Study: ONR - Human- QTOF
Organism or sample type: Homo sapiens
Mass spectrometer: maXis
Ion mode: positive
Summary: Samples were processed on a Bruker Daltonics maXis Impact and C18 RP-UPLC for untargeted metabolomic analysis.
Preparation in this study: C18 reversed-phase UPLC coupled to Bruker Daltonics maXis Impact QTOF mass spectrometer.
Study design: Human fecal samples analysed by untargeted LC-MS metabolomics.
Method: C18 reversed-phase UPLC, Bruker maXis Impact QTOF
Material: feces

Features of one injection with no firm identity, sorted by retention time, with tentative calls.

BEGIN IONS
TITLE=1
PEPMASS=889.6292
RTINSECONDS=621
227.203 2 C14H27O2+
228.206 1
889.629 100 C46H90NaO14+ precursor
END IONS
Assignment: Tentatively CCCCCCCCCCCCCCCC(=O)OCCOCCOCCOCCOCCOCCOCCOCCOCCOCCOCCOC(=O)CCCCCCC or a related isomer (C46H90O14, [M+Na]+). This ion alone may not settle the call.

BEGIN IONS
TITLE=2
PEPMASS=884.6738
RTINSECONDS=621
227.202 100 C14H27O2+
228.205 15
884.674 14 C46H94NO14+ precursor
END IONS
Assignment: Ion C46H94NO14+, likely [M+NH4]+ of C46H90O14; structure open. This scan alone may not settle the call.
Chance of each structure for C46H90O14 [M+NH4]+: CCCCCCCCCCCC(=O)OCCOCCOCCOCCOCCOCCOCCOCCOCCOCCOCCOC(=O)CCCCCCCCCCC, p=30% | CCCCCCCCCCCCCC(=O)OCCOCCOCCOCCOCCOCCOCCOCCOCCOCCOCCOC(=O)CCCCCCCCC (in silico), p=6% | other, p=64%

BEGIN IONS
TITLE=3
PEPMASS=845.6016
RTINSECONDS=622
227.202 1 C14H27O2+
228.206 1
843.584 1
845.602 100 C44H86NaO13+ precursor
END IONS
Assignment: Ion C44H86NaO13+, likely [M+Na]+ of C44H86O13; structure open. This ion alone may not settle the call.

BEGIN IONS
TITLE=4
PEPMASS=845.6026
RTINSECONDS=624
227.202 2 C14H27O2+
228.206 1
845.603 100 C44H86NaO13+ precursor
END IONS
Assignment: Ion C44H86NaO13+, likely [M+Na]+ of C44H86O13; structure open. This ion alone may not settle the call.

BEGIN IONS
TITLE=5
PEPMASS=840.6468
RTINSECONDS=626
199.171 5 C12H23O2+
227.202 100 C14H27O2+
228.206 15
255.234 6 C16H31O2+
840.646 12 C44H90NO13+ precursor
END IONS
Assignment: [M+NH4]+ of C44H86O13; probably CCCCCCCCCCCC(=O)OCCOCCOCCOCCOCCOCCOCCOCCOCCOCCOC(=O)CCCCCCCCCCC or a near isomer.
Chance of each structure for C44H86O13 [M+NH4]+: CCCCCCCCCCCC(=O)OCCOCCOCCOCCOCCOCCOCCOCCOCCOCCOC(=O)CCCCCCCCCCC, p=79% | other, p=21%

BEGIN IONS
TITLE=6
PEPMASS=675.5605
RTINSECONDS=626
135.117 6 C10H15+
149.133 6 C11H17+
163.150 5
215.181 6 C16H23+
247.170 7 C16H23O2+
247.245 7
261.186 6 C17H25O2+
265.254 11 C18H33O+
275.203 6 C18H27O2+
283.265 9 C18H35O2+
311.276 5 C23H35+
339.271 12 C24H35O+
357.281 100 C24H37O2+
358.285 30
359.289 4
673.522 4
END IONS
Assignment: Ion C42H75O6+, likely [M+H]+ of C42H74O6; structure open.
Chance of each structure for C42H74O6 [M+H]+: CCCCCCC(O)CCCCCCCCCCC(=O)OC1CCC2(C)C(CCC3C2CC(O)C2(C)C(C(C)CCC(=O)O)CCC32)C1 (in silico), p=8% | CCCCCCC(O)CCCCCCCCCCC(=O)OC1CCC2(C)C(C1)CC(O)C1C2CCC2(C)C(C(C)CCC(=O)O)CCC12 (in silico), p=6% | other, p=86%

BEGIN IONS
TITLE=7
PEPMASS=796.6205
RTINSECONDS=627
199.171 4 C12H23O2+
227.202 100 C14H27O2+
228.206 16
255.234 4 C16H31O2+
796.620 10 C42H86NO12+ precursor
END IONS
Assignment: Tentatively CCCCCCCCCCCC(=O)OCCOCCOCCOCCOCCOCCOCCOCCOCCOC(=O)CCCCCCCCCCC or a related isomer (C42H82O12, [M+NH4]+).
Chance of each structure for C42H82O12 [M+NH4]+: CCCCCCCCCCCC(=O)OCCOCCOCCOCCOCCOCCOCCOCCOCCOC(=O)CCCCCCCCCCC, p=59% | CCCCCCCCCCCCCC(=O)OCCOCCOCCOCCOCCOCCOCCOCCOCCOC(=O)CCCCCCCCC (in silico), p=3% | other, p=38%

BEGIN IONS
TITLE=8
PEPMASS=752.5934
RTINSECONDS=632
199.170 5 C12H23O2+
227.202 100 C14H27O2+
228.206 16
255.234 5 C16H31O2+
752.593 7 C40H82NO11+ precursor
END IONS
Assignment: Tentatively CCCCCCCCCCCC(=O)OCCOCCOCCOCCOCCOCCOCCOCCOC(=O)CCCCCCCCCCC or a related isomer (C40H78O11, [M+NH4]+).
Chance of each structure for C40H78O11 [M+NH4]+: CCCCCCCCCCCC(=O)OCCOCCOCCOCCOCCOCCOCCOCCOC(=O)CCCCCCCCCCC, p=67% | other, p=33%

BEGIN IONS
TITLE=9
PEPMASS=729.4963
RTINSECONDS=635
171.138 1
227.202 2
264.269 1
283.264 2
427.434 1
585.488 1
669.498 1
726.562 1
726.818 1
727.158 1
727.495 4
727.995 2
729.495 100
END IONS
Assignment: Tentative composition C38H74KO10+. This ion alone may not settle the call.

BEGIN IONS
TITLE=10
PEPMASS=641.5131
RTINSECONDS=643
106.050 15 C3H8NO3+
145.062 57 C5H9N2O3+
163.072 13 C5H11N2O4+
219.212 8 C16H27+
237.222 100 C16H29O+
238.227 19
266.249 45 C17H32NO+
267.253 12
275.111 22 C12H19O7+
294.245 62 C18H32NO2+
295.247 11
312.257 19
313.259 7
381.276 26 C21H37N2O4+
382.282 8
399.286 22 C21H39N2O5+
400.292 9
623.503 7 C36H67N2O6+
638.098 8
638.430 9
638.766 8
639.480 8
END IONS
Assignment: Tentative composition C36H69N2O7+. This scan alone may not settle the call.
Chance of each structure for C36H68N2O7 [M+H]+: Topostin D (D640), CCCCCCCCCCCCCC(CC(=O)NCC(=O)NC(CO)C(=O)O)OC(=O)CCCCCCCCCCCC(C)C, p=11% | CC(C)CCCCCCCCCCCC(=O)OC(CCCCCCCCCCC(C)C)CC(=O)NCC(=O)NC(CO)C(=O)O, p=11% | NAGlySer 15:0/16:0, CCCCCCCCCCCCCCC(=O)OC(CCCCCCCC)CCCCCCC(=O)NCC(=O)NC(CO)C(=O)O, p=7% | other, p=71%

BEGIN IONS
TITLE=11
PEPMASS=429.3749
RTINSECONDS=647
95.086 4 C7H11+
135.081 6 C9H11O+
137.097 6 C9H13O+
149.096 10 C10H13O+
163.113 14 C11H15O+
165.092 100 C10H13O2+
166.095 16
167.071 11
175.113 8 C12H15O+
177.091 19 C11H13O2+
179.106 5 C11H15O2+
187.113 4 C13H15O+
191.108 10 C12H15O2+
205.124 18 C13H17O2+
215.142 4 C15H19O+
219.138 8 C14H19O2+
429.373 13 C29H49O2+ precursor
END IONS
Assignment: Tentative composition C29H49O2+. Likely class: Prenol lipids.
Chance of each structure for C29H48O2 [M+H]+: C=C(C)CCCC(C)CCCC(C)CCCC1(C)CCc2c(C)c(O)c(C)c(C)c2O1, p=24% | other, p=76%

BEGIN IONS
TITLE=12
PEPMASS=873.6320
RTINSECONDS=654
227.201 1 C14H27O2+
255.233 1 C16H31O2+
873.632 100 C46H90NaO13+ precursor
END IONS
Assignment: Ion C46H90NaO13+, likely [M+Na]+ of C46H90O13; structure open. This ion alone may not settle the call.

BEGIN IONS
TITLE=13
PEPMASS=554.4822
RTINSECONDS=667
76.040 24 C2H6NO2+
97.101 10 C7H13+
109.101 11 C8H13+
121.101 20 C9H13+
123.118 11 C9H15+
135.118 21 C10H15+
137.133 11 C10H17+
149.133 11 C11H17+
219.212 23 C16H27+
237.222 49 C16H29O+
252.269 20 C17H34N+
264.270 67 C18H34N+
265.276 17
266.248 11 C17H32NO+
282.280 19 C18H36NO+
312.255 100 C18H34NO3+
313.258 26
326.272 8 C19H36NO3+
330.267 20 C18H36NO4+
551.431 9
551.635 56
552.638 10
END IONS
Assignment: Tentatively CC(C)CCCCCCCCCCCC(=O)OC(CCCCCCCCCCC(C)C)CC(=O)NCC(=O)O or a related isomer (C33H63NO5, [M+H]+). This scan alone may not settle the call.
Chance of each structure for C33H63NO5 [M+H]+: Topostin B-553, CCCCCCCCCCCCCC(CC(=O)NCC(=O)O)OC(=O)CCCCCCCCCCCC(C)C, p=8% | CC(C)CCCCCCCCCCCC(=O)OC(CCCCCCCCCCC(C)C)CC(=O)NCC(=O)O, p=8% | NAGly 15:0/16:0, CCCCCCCCCCCCCCC(=O)OC(CCCCCCCC)CCCCCCC(=O)NCC(=O)O, p=4% | other, p=80%

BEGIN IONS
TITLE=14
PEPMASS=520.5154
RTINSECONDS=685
252.271 12
264.271 100 C18H34N+
265.275 19
282.283 14
283.283 4
479.330 5
END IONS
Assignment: Likely the lipid Cer 34:1;O2 (C34H67NO3, [M+H-H2O]+).

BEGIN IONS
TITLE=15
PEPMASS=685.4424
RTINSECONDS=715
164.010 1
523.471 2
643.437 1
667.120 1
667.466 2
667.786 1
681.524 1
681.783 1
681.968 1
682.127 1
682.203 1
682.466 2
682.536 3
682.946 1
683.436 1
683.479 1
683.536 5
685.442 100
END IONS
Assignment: Tentative composition C42H63NaO4P+. This ion alone may not settle the call.

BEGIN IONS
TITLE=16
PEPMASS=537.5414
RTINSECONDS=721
281.298 18 C18H37N2+
282.282 100 C18H36NO+
283.285 21
299.308 21 C18H39N2O+
300.313 6
END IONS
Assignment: Tentatively N-[2-(hexadecanoylamino)ethyl]hexadecanamide, CCCCCCCCCCCCCCCC(=O)NCCNC(=O)CCCCCCCCCCCCCCC or a related isomer (C34H68N2O2, [M+H]+). Likely class: Fatty Acyls.
Chance of each structure for C34H68N2O2 [M+H]+: N-[2-(hexadecanoylamino)ethyl]hexadecanamide, CCCCCCCCCCCCCCCC(=O)NCCNC(=O)CCCCCCCCCCCCCCC, p=68% | other, p=32%

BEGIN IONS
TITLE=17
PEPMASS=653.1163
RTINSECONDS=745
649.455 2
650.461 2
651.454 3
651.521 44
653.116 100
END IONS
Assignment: Reads as inorganic or metal-containing ion.

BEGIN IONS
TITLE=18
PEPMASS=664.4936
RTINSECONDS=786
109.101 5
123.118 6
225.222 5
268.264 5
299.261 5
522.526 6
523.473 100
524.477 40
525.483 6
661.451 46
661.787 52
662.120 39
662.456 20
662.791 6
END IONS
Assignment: Ion formula C35H71NO8P+; adduct and structure open. Much of the strong signal is not assigned to this ion.

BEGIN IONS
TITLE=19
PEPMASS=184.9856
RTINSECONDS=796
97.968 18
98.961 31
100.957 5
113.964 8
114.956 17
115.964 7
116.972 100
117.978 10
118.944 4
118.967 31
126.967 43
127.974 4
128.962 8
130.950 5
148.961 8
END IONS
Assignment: Reads as inorganic or metal-containing ion.

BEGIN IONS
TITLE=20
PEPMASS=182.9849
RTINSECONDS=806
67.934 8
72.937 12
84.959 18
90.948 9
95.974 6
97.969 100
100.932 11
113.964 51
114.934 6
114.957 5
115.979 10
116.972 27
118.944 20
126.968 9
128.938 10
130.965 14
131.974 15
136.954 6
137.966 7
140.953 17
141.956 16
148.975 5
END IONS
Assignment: Reads as inorganic or metal-containing ion.
